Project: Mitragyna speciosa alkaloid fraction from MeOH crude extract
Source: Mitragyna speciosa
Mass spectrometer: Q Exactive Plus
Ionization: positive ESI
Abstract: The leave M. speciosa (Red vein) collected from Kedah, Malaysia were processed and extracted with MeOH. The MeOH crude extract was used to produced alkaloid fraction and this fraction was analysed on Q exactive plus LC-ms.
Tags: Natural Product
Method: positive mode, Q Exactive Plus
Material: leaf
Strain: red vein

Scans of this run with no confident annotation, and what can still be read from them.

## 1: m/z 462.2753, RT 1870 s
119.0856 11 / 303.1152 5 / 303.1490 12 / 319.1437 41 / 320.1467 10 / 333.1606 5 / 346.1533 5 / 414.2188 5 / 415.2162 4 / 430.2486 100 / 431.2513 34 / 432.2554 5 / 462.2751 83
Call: Ion formula probably C28H36N3O3+. Estimated probability 0.86.
Peaks: 119.0856 C9H11+ | 303.1490 C20H19N2O+ (loss of C8H17NO2) | 319.1437 C20H19N2O2+ (loss of C8H17NO) | 333.1606 C21H21N2O2+ (loss of C7H15NO) | 346.1533 C21H20N3O2+ (loss of C7H16O) | 414.2188 C26H28N3O2+ (loss of C2H8O) | 430.2486 C27H32N3O2+ (loss of CH4O) | 462.2751 precursor

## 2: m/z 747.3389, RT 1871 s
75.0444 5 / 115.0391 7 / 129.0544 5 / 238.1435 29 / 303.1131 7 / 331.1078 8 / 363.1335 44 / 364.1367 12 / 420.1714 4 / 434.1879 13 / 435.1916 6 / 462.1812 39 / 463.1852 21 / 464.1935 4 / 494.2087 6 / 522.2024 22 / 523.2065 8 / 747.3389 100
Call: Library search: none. Formula: undetermined. Fragments with one fitting formula: 115.0391 C5H7O3+, 75.0444 C3H7O2+.

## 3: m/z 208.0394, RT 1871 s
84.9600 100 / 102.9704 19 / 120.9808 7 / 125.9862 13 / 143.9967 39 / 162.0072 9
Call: Probably not a sample metabolite as such: calcium adduct ion, CaC7H10N3O2+. Estimated probability 0.80.

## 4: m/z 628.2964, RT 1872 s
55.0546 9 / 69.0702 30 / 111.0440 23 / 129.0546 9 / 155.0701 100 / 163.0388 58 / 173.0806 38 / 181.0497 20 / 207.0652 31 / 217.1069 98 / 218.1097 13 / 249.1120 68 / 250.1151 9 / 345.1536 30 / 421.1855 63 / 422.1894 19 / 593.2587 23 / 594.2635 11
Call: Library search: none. Ranked ion formulas (unconfirmed): C30H46NO13+ 0.53. If right, neutral C30H42O13, [M+NH4]+. Assuming C30H46NO13+: fragment formulas: 593.2587 C30H41O12+, 421.1855 C22H29O8+, 345.1536 C16H25O8+, 249.1120 C14H17O4+, 217.1069 C10H17O5+, 207.0652 C11H11O4+, 181.0497 C9H9O4+, 173.0806 C8H13O4+, 163.0388 C9H7O3+, 155.0701 C8H11O3+, 129.0546 C6H9O3+, 111.0440 C6H7O2+, 69.0702 C5H9+, 55.0546 C4H7+. Mass differences fit H2O + NH3 to 593.2587.

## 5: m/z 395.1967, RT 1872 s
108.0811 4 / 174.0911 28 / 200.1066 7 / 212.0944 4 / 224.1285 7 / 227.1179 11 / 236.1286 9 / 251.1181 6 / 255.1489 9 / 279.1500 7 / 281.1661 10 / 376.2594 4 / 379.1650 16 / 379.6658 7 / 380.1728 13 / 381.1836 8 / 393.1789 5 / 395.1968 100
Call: C23H27N2O4+; most likely C23H26N2O4 as [M+H]+. No structure assigned. Estimated probability 0.85.
Peaks: 108.0811 C7H10N+ | 174.0911 C11H12NO+ | 200.1066 C13H14NO+ (loss of C10H13NO3) | 212.0944 C13H12N2O+• | 224.1285 C12H18NO3+ (loss of C11H9NO) | 227.1179 C14H15N2O+ (loss of C9H12O3) | 236.1286 C13H18NO3+ (loss of C10H9NO) | 251.1181 C16H15N2O+ (loss of C7H12O3) | 255.1489 C16H19N2O+ (loss of C7H8O3) | 279.1500 C18H19N2O+ (loss of C5H8O3) | 281.1661 C18H21N2O+ (loss of C5H6O3) | 379.1650 C22H23N2O4+ (loss of CH4) | 380.1728 C22H24N2O4+• | 395.1968 precursor

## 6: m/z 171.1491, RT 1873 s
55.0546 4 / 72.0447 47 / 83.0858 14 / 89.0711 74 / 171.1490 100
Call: C9H19N2O+; most likely C9H18N2O as [M+H]+. No structure assigned. Estimated probability 0.90.
Peaks: 55.0546 C4H7+ (loss of C5H12N2O) | 72.0447 C3H6NO+ (loss of C6H13N) | 83.0858 C6H11+ (loss of C3H8N2O) | 89.0711 C3H9N2O+ (loss of C6H10) | 171.1490 precursor
Candidates for C9H18N2O [M+H]+, with the chance of each: 3-Cyclohexyl-1,1-dimethylurea, CN(C)C(=O)NC1CCCCC1 0.14 | other 0.86

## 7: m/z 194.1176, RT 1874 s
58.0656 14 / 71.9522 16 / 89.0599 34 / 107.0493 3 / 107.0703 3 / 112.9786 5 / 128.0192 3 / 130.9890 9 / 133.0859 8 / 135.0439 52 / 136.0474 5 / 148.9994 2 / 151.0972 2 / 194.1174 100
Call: Ion formula probably C11H16NO2+. The call may need more than this one scan. Estimated probability 0.84.
Peaks: 58.0656 C3H8N+ (loss of C8H8O2) | 107.0493 C7H7O+ (loss of C4H9NO) | 135.0439 C8H7O2+ (loss of C3H9N) | 194.1174 precursor
Candidates for C11H16NO2 [M]+, with the chance of each: (4-carboxyphenyl)methyl-trimethylazanium, C[N+](C)(C)Cc1ccc(C(=O)O)cc1 0.30 | other 0.70

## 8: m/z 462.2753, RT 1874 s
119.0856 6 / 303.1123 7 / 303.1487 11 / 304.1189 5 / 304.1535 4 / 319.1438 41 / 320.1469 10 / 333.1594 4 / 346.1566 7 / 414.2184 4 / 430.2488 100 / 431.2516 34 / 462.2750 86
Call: Ion formula probably C28H36N3O3+. Estimated probability 0.86.
Peaks: 119.0856 C9H11+ | 303.1123 C19H15N2O2+ (loss of C9H21NO) | 303.1487 C20H19N2O+ (loss of C8H17NO2) | 319.1438 C20H19N2O2+ (loss of C8H17NO) | 333.1594 C21H21N2O2+ (loss of C7H15NO) | 414.2184 C26H28N3O2+ (loss of C2H8O) | 430.2488 C27H32N3O2+ (loss of CH4O) | 462.2750 precursor

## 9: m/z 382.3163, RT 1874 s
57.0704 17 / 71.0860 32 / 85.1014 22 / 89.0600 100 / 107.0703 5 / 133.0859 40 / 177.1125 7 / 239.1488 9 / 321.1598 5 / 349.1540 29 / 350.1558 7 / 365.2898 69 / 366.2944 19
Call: Ion formula probably C19H44NO6+. Estimated probability 0.65.
Peaks: 57.0704 C4H9+ | 71.0860 C5H11+ | 85.1014 C6H13+ | 89.0600 C4H9O2+ | 107.0703 C4H11O3+ | 133.0859 C6H13O3+ | 177.1125 C8H17O4+ | 239.1488 C10H23O6+ (loss of C9H21N) | 365.2898 C19H41O6+ (loss of NH3)

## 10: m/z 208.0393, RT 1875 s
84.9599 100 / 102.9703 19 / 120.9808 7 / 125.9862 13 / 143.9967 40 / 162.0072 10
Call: Probably not a sample metabolite as such: calcium adduct ion, CaC7H10N3O2+. Estimated probability 0.80.

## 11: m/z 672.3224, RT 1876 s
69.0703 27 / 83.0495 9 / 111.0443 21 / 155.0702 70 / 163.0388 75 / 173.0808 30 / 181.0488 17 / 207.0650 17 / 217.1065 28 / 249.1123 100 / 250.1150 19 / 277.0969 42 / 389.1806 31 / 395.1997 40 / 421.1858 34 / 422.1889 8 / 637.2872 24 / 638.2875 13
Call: Ion formula probably C32H50NO14+. Estimated probability 0.63.
Peaks: 69.0703 C5H9+ | 83.0495 C5H7O+ | 111.0443 C6H7O2+ | 155.0702 C8H11O3+ | 163.0388 C9H7O3+ | 173.0808 C8H13O4+ | 181.0488 C9H9O4+ | 207.0650 C11H11O4+ | 217.1065 C10H17O5+ | 249.1123 C14H17O4+ | 389.1806 C18H29O9+ | 421.1858 C22H29O8+ | 637.2872 C32H45O13+ (loss of H2O + NH3)

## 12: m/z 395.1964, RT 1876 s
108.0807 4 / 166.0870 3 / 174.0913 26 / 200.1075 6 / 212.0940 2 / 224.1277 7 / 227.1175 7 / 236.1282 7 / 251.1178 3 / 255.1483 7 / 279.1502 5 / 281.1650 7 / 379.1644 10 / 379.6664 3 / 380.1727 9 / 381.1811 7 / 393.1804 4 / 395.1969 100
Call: C23H27N2O4+; most likely C23H26N2O4 as [M+H]+. No structure assigned. Estimated probability 0.85.
Peaks: 108.0807 C7H10N+ | 166.0870 C9H12NO2+ | 174.0913 C11H12NO+ | 200.1075 C13H14NO+ (loss of C10H13NO3) | 224.1277 C12H18NO3+ (loss of C11H9NO) | 227.1175 C14H15N2O+ (loss of C9H12O3) | 236.1282 C13H18NO3+ (loss of C10H9NO) | 251.1178 C16H15N2O+ (loss of C7H12O3) | 255.1483 C16H19N2O+ (loss of C7H8O3) | 279.1502 C18H19N2O+ (loss of C5H8O3) | 281.1650 C18H21N2O+ (loss of C5H6O3) | 379.1644 C22H23N2O4+ (loss of CH4) | 380.1727 C22H24N2O4+• | 381.1811 C22H25N2O4+ (loss of CH2) | 395.1969 precursor

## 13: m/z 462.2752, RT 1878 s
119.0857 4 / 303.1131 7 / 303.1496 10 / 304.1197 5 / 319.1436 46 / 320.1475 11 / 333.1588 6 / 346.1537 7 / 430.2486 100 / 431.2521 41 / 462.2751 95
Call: Ion formula probably C28H36N3O3+. Estimated probability 0.86.
Peaks: 119.0857 C9H11+ | 303.1131 C19H15N2O2+ (loss of C9H21NO) | 303.1496 C20H19N2O+ (loss of C8H17NO2) | 319.1436 C20H19N2O2+ (loss of C8H17NO) | 333.1588 C21H21N2O2+ (loss of C7H15NO) | 346.1537 C21H20N3O2+ (loss of C7H16O) | 430.2486 C27H32N3O2+ (loss of CH4O) | 462.2751 precursor

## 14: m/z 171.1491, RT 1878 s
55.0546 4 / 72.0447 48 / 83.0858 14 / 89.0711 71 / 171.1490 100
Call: C9H19N2O+; most likely C9H18N2O as [M+H]+. No structure assigned. Estimated probability 0.90.
Peaks: 55.0546 C4H7+ (loss of C5H12N2O) | 72.0447 C3H6NO+ (loss of C6H13N) | 83.0858 C6H11+ (loss of C3H8N2O) | 89.0711 C3H9N2O+ (loss of C6H10) | 171.1490 precursor
Candidates for C9H18N2O [M+H]+, with the chance of each: 3-Cyclohexyl-1,1-dimethylurea, CN(C)C(=O)NC1CCCCC1 0.14 | other 0.86

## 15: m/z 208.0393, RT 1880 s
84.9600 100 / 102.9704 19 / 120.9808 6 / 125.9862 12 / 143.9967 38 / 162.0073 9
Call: Probably not a sample metabolite as such: calcium adduct ion, CaC7H10N3O2+. Estimated probability 0.80.

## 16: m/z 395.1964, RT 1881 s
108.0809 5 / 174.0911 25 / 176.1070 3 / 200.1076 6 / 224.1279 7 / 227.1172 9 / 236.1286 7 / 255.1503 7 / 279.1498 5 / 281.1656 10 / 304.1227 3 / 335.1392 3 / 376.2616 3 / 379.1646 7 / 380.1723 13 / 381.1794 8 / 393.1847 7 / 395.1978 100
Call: C23H27N2O4+; most likely C23H26N2O4 as [M+H]+. No structure assigned. Estimated probability 0.86.
Peaks: 108.0809 C7H10N+ | 174.0911 C11H12NO+ | 176.1070 C11H14NO+ | 200.1076 C13H14NO+ (loss of C10H13NO3) | 224.1279 C12H18NO3+ (loss of C11H9NO) | 227.1172 C14H15N2O+ (loss of C9H12O3) | 236.1286 C13H18NO3+ (loss of C10H9NO) | 255.1503 C16H19N2O+ (loss of C7H8O3) | 279.1498 C18H19N2O+ (loss of C5H8O3) | 281.1656 C18H21N2O+ (loss of C5H6O3) | 335.1392 C20H19N2O3+ (loss of C3H8O) | 379.1646 C22H23N2O4+ (loss of CH4) | 380.1723 C22H24N2O4+• | 381.1794 C22H25N2O4+ (loss of CH2) | 395.1978 precursor

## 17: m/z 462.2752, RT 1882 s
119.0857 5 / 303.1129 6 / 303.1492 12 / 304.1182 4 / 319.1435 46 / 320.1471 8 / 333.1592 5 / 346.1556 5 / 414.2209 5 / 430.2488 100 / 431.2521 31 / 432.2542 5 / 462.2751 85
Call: Ion formula probably C28H36N3O3+. Estimated probability 0.86.
Peaks: 119.0857 C9H11+ | 303.1129 C19H15N2O2+ (loss of C9H21NO) | 303.1492 C20H19N2O+ (loss of C8H17NO2) | 319.1435 C20H19N2O2+ (loss of C8H17NO) | 333.1592 C21H21N2O2+ (loss of C7H15NO) | 346.1556 C21H20N3O2+ (loss of C7H16O) | 430.2488 C27H32N3O2+ (loss of CH4O) | 462.2751 precursor

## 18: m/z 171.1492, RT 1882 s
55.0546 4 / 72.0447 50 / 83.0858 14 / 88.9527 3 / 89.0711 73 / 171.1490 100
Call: C9H19N2O+; most likely C9H18N2O as [M+H]+. No structure assigned. Estimated probability 0.89.
Peaks: 55.0546 C4H7+ (loss of C5H12N2O) | 72.0447 C3H6NO+ (loss of C6H13N) | 83.0858 C6H11+ (loss of C3H8N2O) | 89.0711 C3H9N2O+ (loss of C6H10) | 171.1490 precursor
Candidates for C9H18N2O [M+H]+, with the chance of each: 3-Cyclohexyl-1,1-dimethylurea, CN(C)C(=O)NC1CCCCC1 0.14 | other 0.86

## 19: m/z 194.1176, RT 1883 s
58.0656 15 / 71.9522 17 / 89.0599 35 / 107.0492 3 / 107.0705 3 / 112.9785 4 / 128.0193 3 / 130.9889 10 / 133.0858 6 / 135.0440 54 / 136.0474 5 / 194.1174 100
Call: Ion formula probably C11H16NO2+. The call may need more than this one scan. Estimated probability 0.76.
Peaks: 58.0656 C3H8N+ (loss of C8H8O2) | 107.0492 C7H7O+ (loss of C4H9NO) | 135.0440 C8H7O2+ (loss of C3H9N) | 194.1174 precursor

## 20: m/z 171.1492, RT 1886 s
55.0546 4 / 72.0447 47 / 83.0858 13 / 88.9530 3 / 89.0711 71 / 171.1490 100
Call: C9H19N2O+; most likely C9H18N2O as [M+H]+. No structure assigned. Estimated probability 0.90.
Peaks: 55.0546 C4H7+ (loss of C5H12N2O) | 72.0447 C3H6NO+ (loss of C6H13N) | 83.0858 C6H11+ (loss of C3H8N2O) | 89.0711 C3H9N2O+ (loss of C6H10) | 171.1490 precursor
Candidates for C9H18N2O [M+H]+, with the chance of each: 3-Cyclohexyl-1,1-dimethylurea, CN(C)C(=O)NC1CCCCC1 0.14 | other 0.86

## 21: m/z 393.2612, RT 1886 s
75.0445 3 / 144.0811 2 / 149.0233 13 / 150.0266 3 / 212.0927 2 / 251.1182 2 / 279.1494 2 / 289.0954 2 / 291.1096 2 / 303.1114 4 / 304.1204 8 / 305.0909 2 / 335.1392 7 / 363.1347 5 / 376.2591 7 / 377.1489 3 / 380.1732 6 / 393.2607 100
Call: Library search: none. Formula: undetermined. Fragments with one fitting formula: 144.0811 C10H10N+, 75.0445 C3H7O2+.

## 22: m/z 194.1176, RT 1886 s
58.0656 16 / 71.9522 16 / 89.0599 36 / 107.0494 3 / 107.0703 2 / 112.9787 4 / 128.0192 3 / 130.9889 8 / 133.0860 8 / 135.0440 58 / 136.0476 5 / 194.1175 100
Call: Ion formula probably C11H16NO2+. The call may need more than this one scan. Estimated probability 0.76.
Peaks: 58.0656 C3H8N+ (loss of C8H8O2) | 107.0494 C7H7O+ (loss of C4H9NO) | 135.0440 C8H7O2+ (loss of C3H9N) | 194.1175 precursor

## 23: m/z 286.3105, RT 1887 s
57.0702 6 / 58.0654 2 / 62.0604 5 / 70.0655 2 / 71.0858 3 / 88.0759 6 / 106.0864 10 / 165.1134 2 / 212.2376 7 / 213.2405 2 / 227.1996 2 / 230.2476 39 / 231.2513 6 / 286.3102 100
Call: C18H40NO+; most likely C18H39NO as [M+H]+. No structure assigned. Estimated probability 0.90.
Peaks: 57.0702 C4H9+ | 58.0654 C3H8N+ | 62.0604 C2H8NO+ | 70.0655 C4H8N+ | 71.0858 C5H11+ | 88.0759 C4H10NO+ (loss of C14H30) | 212.2376 C14H30N+ (loss of C4H10O) | 230.2476 C14H32NO+ (loss of C4H8) | 286.3102 precursor

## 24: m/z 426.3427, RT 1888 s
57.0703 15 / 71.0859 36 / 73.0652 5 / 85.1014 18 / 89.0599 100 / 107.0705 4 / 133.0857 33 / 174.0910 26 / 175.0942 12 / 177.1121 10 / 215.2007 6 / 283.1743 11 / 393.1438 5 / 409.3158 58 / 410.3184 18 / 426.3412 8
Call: [M+NH4]+ of C21H44O7; best candidate, uncertain: CCCCCCCCCOCCOCCOCCOCCOCCOCCO. Likely class: Organooxygen compounds. Estimated probability 0.61.
Peaks: 57.0703 C4H9+ | 71.0859 C5H11+ | 73.0652 C4H9O+ | 85.1014 C6H13+ | 89.0599 C4H9O2+ | 107.0705 C4H11O3+ | 133.0857 C6H13O3+ | 177.1121 C8H17O4+ | 215.2007 C13H27O2+ | 283.1743 C12H27O7+ (loss of C9H21N) | 409.3158 C21H45O7+ (loss of NH3) | 426.3412 precursor
Candidates for C21H44O7 [M+NH4]+, with the chance of each: CCCCCCCCCOCCOCCOCCOCCOCCOCCO 0.61 | other 0.39

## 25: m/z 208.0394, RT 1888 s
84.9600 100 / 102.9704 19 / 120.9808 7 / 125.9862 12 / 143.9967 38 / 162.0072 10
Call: Probably not a sample metabolite as such: calcium adduct ion, CaC7H10N3O2+. Estimated probability 0.80.
